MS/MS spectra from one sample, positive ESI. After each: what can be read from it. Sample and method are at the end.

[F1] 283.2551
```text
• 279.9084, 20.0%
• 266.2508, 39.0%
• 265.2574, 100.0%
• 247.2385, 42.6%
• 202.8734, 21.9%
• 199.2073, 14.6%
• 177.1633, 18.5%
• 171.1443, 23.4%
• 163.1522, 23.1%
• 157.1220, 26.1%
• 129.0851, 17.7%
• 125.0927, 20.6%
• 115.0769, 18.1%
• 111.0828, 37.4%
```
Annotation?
Unknown. Elutes at 7.8 min.

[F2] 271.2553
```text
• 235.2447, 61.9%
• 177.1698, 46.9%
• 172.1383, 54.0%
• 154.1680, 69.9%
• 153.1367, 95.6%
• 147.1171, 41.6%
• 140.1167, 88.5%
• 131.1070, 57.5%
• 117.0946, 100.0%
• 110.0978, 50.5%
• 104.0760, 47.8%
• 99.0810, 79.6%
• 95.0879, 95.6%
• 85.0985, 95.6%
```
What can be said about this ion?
No confident match or formula. Elutes at 7.8 min.

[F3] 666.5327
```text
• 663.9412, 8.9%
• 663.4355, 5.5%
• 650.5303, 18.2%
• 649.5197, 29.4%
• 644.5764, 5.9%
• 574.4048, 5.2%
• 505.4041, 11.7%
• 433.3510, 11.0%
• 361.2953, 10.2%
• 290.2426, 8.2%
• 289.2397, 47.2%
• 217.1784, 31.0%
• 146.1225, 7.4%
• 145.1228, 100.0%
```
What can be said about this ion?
Ranked ion formulas (unconfirmed): C39H72NO7+ (score 0.20, explains 79%). Elutes at 8.0 min.

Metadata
Organism: Homo sapiens
Mass spectrometer: maXis
Preparation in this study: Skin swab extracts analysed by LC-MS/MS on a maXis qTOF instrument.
Material: skin swab extract
Project: skin swabs
